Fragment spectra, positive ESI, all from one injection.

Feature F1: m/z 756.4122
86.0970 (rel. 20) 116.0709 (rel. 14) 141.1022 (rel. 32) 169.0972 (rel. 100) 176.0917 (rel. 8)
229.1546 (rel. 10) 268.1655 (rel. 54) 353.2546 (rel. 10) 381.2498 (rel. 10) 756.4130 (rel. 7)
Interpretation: Small ions: 169.0972 C8H13N2O2+, 141.1022 C7H13N2O+, 116.0709 C5H10NO2+. Formula: undetermined. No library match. Observed at 280 s.

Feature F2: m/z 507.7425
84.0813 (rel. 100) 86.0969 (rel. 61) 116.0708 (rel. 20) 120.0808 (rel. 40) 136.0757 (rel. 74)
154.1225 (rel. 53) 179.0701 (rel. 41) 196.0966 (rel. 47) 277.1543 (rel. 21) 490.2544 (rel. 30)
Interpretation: Small ions: 154.1225 C9H16NO+, 136.0757 C8H10NO+, 116.0708 C5H10NO2+, 86.0969 C5H12N+, 84.0813 C5H10N+. Formula: undetermined. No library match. Observed at 289 s.

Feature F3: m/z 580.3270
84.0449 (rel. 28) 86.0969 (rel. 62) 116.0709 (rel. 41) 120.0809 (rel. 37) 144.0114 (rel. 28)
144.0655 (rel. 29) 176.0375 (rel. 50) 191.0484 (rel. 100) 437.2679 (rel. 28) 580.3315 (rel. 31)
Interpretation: Small ions: 144.0655 C6H10NO3+, 116.0709 C5H10NO2+, 86.0969 C5H12N+. Formula: undetermined. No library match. Observed at 325 s.

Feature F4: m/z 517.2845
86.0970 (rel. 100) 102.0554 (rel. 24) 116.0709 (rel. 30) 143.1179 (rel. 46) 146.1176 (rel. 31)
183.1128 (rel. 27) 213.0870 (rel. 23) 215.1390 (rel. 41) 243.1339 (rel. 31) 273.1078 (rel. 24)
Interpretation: Small ions: 146.1176 C7H16NO2+, 143.1179 C7H15N2O+, 116.0709 C5H10NO2+, 102.0554 C4H8NO2+. Formula: undetermined. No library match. Observed at 321 s.

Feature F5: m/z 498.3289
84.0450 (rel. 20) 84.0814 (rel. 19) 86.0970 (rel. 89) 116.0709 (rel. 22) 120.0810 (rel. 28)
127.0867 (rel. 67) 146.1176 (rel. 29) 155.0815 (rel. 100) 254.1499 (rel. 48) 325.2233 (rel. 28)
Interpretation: Tentative composition C24H44N5O6+. This ion alone may not settle the call. Estimated probability 0.72. Observed at 309 s.
Peak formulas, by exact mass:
- m/z 84.0450 C4H6NO+
- m/z 84.0814 C5H10N+
- m/z 86.0970 C5H12N+
- m/z 116.0709 C5H10NO2+
- m/z 127.0867 C6H11N2O+
- m/z 146.1176 C7H16NO2+
- m/z 155.0815 C7H11N2O2+
- m/z 254.1499 C12H20N3O3+
- m/z 325.2233 C16H29N4O3+ (C8H15NO3 lost)

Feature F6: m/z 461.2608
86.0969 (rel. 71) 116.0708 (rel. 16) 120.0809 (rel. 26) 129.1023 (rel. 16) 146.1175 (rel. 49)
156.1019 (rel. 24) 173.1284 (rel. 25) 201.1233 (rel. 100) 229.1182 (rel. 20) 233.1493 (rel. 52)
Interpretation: Small ions: 173.1284 C8H17N2O2+, 156.1019 C8H14NO2+, 146.1175 C7H16NO2+, 116.0708 C5H10NO2+, 86.0969 C5H12N+. Candidate ion formulas, none certain: C20H37N4O8+ (score 0.11, explains 92%). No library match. Observed at 267 s.

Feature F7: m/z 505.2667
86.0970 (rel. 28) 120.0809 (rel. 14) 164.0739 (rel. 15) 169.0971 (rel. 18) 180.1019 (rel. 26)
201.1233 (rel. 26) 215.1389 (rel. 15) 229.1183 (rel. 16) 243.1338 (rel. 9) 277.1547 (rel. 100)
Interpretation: Small ions: 169.0971 C8H13N2O2+, 86.0970 C5H12N+. Formula: undetermined. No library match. Observed at 314 s.

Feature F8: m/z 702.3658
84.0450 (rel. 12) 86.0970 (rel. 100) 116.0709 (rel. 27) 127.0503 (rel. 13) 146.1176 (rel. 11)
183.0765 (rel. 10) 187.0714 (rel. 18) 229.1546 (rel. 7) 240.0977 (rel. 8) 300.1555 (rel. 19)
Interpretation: Small ions: 146.1176 C7H16NO2+, 127.0503 C5H7N2O2+, 116.0709 C5H10NO2+. Formula: undetermined. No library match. Observed at 313 s.

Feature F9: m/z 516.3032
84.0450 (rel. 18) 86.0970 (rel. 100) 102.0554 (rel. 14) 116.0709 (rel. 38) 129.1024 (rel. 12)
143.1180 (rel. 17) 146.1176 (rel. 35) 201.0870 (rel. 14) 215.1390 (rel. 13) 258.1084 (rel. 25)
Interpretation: Small ions: 146.1176 C7H16NO2+, 143.1180 C7H15N2O+, 116.0709 C5H10NO2+, 102.0554 C4H8NO2+. Formula: undetermined. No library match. Observed at 317 s.

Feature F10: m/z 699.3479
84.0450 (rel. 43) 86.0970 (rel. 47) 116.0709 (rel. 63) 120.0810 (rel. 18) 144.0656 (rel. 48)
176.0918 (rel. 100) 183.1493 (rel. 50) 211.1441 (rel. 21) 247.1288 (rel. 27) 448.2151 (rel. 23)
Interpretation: Small ions: 144.0656 C6H10NO3+, 116.0709 C5H10NO2+. Formula: undetermined. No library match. Observed at 336 s.

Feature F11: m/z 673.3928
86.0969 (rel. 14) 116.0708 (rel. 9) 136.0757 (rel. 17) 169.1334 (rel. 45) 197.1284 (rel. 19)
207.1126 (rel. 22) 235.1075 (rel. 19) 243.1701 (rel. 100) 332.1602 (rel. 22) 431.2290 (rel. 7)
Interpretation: Small ions: 169.1334 C9H17N2O+, 136.0757 C8H10NO+, 116.0708 C5H10NO2+, 86.0969 C5H12N+. Formula: undetermined. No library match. Observed at 333 s.

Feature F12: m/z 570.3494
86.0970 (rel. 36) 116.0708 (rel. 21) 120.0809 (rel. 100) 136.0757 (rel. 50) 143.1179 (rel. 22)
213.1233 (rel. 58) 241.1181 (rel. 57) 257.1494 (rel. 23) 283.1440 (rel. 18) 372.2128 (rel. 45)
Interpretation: Candidate ion formulas, none certain: C27H48N5O8+ (score 0.75, explains 93%). Top candidate: [M+H]+ of C27H47N5O8. If C27H48N5O8+: main product ions: 372.2128 C17H30N3O6+, 283.1440 C17H19N2O2+, 257.1494 C12H21N2O4+, 241.1181 C11H17N2O4+, 213.1233 C10H17N2O3+, 143.1179 C7H15N2O+, 136.0757 C8H10NO+, 116.0708 C5H10NO2+, 86.0970 C5H12N+. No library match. Observed at 292 s.

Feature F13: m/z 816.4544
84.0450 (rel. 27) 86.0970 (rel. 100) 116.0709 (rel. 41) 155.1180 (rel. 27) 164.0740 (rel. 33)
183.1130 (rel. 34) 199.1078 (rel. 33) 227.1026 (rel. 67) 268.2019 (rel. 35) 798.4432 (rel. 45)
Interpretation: Neutral losses: H2O to 798.4432. Small ions: 155.1180 C8H15N2O+, 116.0709 C5H10NO2+. Formula: undetermined. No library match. Observed at 320 s.

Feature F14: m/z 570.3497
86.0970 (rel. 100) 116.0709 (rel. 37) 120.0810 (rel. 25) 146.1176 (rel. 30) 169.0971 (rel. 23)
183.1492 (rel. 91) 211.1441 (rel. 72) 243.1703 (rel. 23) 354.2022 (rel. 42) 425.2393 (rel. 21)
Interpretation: Tentative composition C27H48N5O8+. Estimated probability 0.57. Observed at 334 s.
Ranked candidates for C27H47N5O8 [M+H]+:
- CC(C)CC(NC(=O)C(CC(C)C)NC(=O)C1CCCN1C(=O)C(N)C(C)C)C(=O)NC(CCC(=O)O)C(=O)O: 0.10
- something else: 0.90
Peak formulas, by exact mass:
- m/z 86.0970 C5H12N+
- m/z 116.0709 C5H10NO2+
- m/z 146.1176 C7H16NO2+
- m/z 169.0971 C8H13N2O2+
- m/z 183.1492 C10H19N2O+
- m/z 211.1441 C11H19N2O2+
- m/z 243.1703 C12H23N2O3+
- m/z 354.2022 C17H28N3O5+
- m/z 425.2393 C20H33N4O6+ (C7H15NO2 lost)

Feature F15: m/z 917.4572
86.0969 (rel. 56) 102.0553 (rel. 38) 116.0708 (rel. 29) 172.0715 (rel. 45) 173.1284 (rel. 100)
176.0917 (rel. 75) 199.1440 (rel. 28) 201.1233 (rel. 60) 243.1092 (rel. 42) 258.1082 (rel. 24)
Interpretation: Small ions: 173.1284 C8H17N2O2+, 172.0715 C6H10N3O3+, 116.0708 C5H10NO2+, 102.0553 C4H8NO2+, 86.0969 C5H12N+. Formula: undetermined. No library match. Observed at 265 s.

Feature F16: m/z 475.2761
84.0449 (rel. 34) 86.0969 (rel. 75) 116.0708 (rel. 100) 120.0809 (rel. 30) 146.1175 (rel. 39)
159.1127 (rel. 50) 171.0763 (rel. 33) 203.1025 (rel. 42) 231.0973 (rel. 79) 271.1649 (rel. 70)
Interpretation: Likely formula C21H38N4O8 ([M+H]+, ion C21H39N4O8+). Estimated probability 0.72. Observed at 289 s.
Peak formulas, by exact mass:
- m/z 84.0449 C4H6NO+
- m/z 86.0969 C5H12N+
- m/z 116.0708 C5H10NO2+
- m/z 146.1175 C7H16NO2+
- m/z 159.1127 C7H15N2O2+
- m/z 171.0763 C7H11N2O3+
- m/z 203.1025 C8H15N2O4+
- m/z 231.0973 C9H15N2O5+
- m/z 271.1649 C13H23N2O4+

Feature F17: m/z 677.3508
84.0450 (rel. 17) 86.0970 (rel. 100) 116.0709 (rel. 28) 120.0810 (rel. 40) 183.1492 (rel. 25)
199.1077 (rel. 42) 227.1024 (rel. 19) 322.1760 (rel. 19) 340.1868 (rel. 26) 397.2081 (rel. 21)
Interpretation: Small ions: 116.0709 C5H10NO2+. Formula: undetermined. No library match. Observed at 315 s.

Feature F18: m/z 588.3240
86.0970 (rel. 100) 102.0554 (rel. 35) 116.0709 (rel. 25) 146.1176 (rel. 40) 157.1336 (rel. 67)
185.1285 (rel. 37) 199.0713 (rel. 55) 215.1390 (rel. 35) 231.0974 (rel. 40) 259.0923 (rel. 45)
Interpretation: Tentative composition C26H46N5O10+. Estimated probability 0.57. Observed at 336 s.
Ranked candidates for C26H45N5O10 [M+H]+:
- CCC(C)C(NC(=O)C(N)CCC(=O)O)C(=O)NC(CC(C)C)C(=O)NC(CC(=O)O)C(=O)NC(C(=O)O)C(C)C: 0.21
- something else: 0.79
Peak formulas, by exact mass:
- m/z 86.0970 C5H12N+
- m/z 102.0554 C4H8NO2+
- m/z 116.0709 C5H10NO2+
- m/z 146.1176 C7H16NO2+
- m/z 157.1336 C8H17N2O+
- m/z 185.1285 C9H17N2O2+
- m/z 199.0713 C8H11N2O4+
- m/z 215.1390 C10H19N2O3+
- m/z 231.0974 C9H15N2O5+
- m/z 259.0923 C10H15N2O6+

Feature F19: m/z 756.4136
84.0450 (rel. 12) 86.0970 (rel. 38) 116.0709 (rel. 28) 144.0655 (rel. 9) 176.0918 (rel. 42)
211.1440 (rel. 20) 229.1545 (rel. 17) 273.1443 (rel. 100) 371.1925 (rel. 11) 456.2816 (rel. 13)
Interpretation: Small ions: 144.0655 C6H10NO3+, 116.0709 C5H10NO2+. Formula: undetermined. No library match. Observed at 328 s.

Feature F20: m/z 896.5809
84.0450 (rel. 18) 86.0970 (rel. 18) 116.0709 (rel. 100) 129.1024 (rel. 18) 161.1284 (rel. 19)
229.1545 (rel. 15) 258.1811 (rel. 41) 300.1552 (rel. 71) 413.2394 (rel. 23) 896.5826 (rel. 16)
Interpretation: Small ions: 161.1284 C7H17N2O2+, 116.0709 C5H10NO2+. Formula: undetermined. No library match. Observed at 299 s.

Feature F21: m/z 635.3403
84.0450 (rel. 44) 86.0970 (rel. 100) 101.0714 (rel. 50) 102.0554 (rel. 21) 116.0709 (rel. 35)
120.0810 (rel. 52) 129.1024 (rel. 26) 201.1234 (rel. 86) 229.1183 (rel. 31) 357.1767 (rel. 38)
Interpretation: Tentative composition C30H47N6O9+. Estimated probability 0.57. Observed at 315 s.
Ranked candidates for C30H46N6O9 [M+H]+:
- CC(C)CC(NC(=O)C(N)CCC(N)=O)C(=O)NC(CC(=O)O)C(=O)NC(CC(C)C)C(=O)NC(Cc1ccccc1)C(=O)O: 0.13
- CCC(C)C(NC(=O)C(CC(N)=O)NC(=O)C(CC(C)C)NC(=O)C(CCC(=O)O)NC(=O)C(N)Cc1ccccc1)C(=O)O: 0.04
- something else: 0.83
Peak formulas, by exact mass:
- m/z 84.0450 C4H6NO+
- m/z 86.0970 C5H12N+
- m/z 101.0714 C4H9N2O+
- m/z 102.0554 C4H8NO2+
- m/z 116.0709 C5H10NO2+
- m/z 201.1234 C9H17N2O3+
- m/z 229.1183 C10H17N2O4+
- m/z 357.1767 C15H25N4O6+

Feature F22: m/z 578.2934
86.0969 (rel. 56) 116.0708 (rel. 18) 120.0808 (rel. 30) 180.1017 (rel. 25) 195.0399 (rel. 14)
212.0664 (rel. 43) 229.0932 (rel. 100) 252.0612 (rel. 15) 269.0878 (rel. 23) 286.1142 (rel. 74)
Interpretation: Small ions: 116.0708 C5H10NO2+, 86.0969 C5H12N+. Formula: undetermined. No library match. Observed at 287 s.

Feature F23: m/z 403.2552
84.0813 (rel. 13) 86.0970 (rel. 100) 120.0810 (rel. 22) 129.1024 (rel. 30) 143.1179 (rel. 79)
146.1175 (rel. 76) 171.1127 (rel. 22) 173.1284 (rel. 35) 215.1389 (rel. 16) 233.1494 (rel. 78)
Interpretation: Likely formula C18H34N4O6 ([M+H]+, ion C18H35N4O6+). Class: Polypeptides. Estimated probability 0.77. Observed at 287 s.
Peak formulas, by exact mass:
- m/z 84.0813 C5H10N+
- m/z 86.0970 C5H12N+
- m/z 143.1179 C7H15N2O+
- m/z 146.1175 C7H16NO2+
- m/z 171.1127 C8H15N2O2+
- m/z 173.1284 C8H17N2O2+
- m/z 215.1389 C10H19N2O3+ (C8H16N2O3 lost)
- m/z 233.1494 C10H21N2O4+ (C8H14N2O2 lost)

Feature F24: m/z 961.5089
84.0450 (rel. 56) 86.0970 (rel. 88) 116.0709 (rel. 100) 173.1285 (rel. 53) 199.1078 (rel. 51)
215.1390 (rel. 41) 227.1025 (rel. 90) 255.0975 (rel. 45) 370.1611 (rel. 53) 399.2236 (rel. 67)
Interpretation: Small ions: 173.1285 C8H17N2O2+, 116.0709 C5H10NO2+. Formula: undetermined. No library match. Observed at 333 s.

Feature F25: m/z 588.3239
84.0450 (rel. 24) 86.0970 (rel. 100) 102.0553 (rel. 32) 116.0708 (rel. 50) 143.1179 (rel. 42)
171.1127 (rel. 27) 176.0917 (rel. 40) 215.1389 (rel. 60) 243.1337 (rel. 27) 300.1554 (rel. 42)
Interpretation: Small ions: 171.1127 C8H15N2O2+, 143.1179 C7H15N2O+, 116.0708 C5H10NO2+, 102.0553 C4H8NO2+. Formula: undetermined. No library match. Observed at 314 s.

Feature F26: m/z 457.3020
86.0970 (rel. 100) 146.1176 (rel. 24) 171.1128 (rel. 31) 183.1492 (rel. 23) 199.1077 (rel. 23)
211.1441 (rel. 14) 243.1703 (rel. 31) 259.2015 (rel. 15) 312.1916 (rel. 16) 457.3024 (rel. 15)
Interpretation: Tentative composition C22H41N4O6+. Estimated probability 0.74. Observed at 310 s.
Ranked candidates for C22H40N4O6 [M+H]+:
- COC(=O)C(CC(C)C)NC(=O)C(CC(C)C)NC(=O)C(CC(C)C)NC(=O)C(C)=NO: 0.13
- something else: 0.87
Peak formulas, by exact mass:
- m/z 86.0970 C5H12N+
- m/z 146.1176 C7H16NO2+
- m/z 171.1128 C8H15N2O2+
- m/z 183.1492 C10H19N2O+
- m/z 199.1077 C9H15N2O3+
- m/z 211.1441 C11H19N2O2+
- m/z 243.1703 C12H23N2O3+
- m/z 259.2015 C13H27N2O3+ (C9H14N2O3 lost)
- m/z 312.1916 C15H26N3O4+ (C7H15NO2 lost)
- m/z 457.3024 C22H41N4O6+ precursor

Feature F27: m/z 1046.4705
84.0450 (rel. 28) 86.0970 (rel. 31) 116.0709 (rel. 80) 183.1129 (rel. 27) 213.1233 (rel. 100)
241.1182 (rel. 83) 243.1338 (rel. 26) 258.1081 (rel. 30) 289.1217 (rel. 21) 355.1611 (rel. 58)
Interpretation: Small ions: 116.0709 C5H10NO2+. Formula: undetermined. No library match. Observed at 330 s.

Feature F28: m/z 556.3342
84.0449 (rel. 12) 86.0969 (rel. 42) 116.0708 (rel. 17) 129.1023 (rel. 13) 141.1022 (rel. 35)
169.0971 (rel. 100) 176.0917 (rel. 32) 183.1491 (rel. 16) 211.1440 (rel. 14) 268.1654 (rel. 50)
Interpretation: Small ions: 169.0971 C8H13N2O2+, 141.1022 C7H13N2O+, 116.0708 C5H10NO2+, 86.0969 C5H12N+, 84.0449 C4H6NO+. Candidate ion formulas, none certain: C26H46N5O8+ (score 0.29, explains 100%). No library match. Observed at 272 s.

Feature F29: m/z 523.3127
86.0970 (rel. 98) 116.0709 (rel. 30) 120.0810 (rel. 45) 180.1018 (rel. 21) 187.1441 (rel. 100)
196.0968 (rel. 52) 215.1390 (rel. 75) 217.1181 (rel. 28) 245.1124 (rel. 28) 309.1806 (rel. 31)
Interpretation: Small ions: 116.0709 C5H10NO2+, 86.0970 C5H12N+. Candidate ion formulas, none certain: C26H43N4O7+ (score 0.29, explains 88%). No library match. Observed at 316 s.

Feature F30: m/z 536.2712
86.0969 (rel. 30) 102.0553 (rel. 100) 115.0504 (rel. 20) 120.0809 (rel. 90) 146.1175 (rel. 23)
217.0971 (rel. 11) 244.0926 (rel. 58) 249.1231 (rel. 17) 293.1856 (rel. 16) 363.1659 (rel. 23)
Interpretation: Tentative composition C25H38N5O8+. Estimated probability 0.59. Observed at 333 s.
Peak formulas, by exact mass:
- m/z 86.0969 C5H12N+
- m/z 102.0553 C4H8NO2+
- m/z 115.0504 C4H7N2O2+
- m/z 146.1175 C7H16NO2+
- m/z 217.0971 C12H13N2O2+
- m/z 244.0926 C9H14N3O5+
- m/z 249.1231 C13H17N2O3+
- m/z 293.1856 C16H25N2O3+
- m/z 363.1659 C17H23N4O5+ (C8H15NO3 lost)

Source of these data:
Source given for the study: Lingulodinium
Acquired on: Q Exactive
Preparation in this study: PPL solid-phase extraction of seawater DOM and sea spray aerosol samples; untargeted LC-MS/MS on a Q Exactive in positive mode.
Sample metadata: setting: coastal pier, red tide bloom; method: positive mode; material: seawater dissolved organic matter (PPL extracted)
Dataset: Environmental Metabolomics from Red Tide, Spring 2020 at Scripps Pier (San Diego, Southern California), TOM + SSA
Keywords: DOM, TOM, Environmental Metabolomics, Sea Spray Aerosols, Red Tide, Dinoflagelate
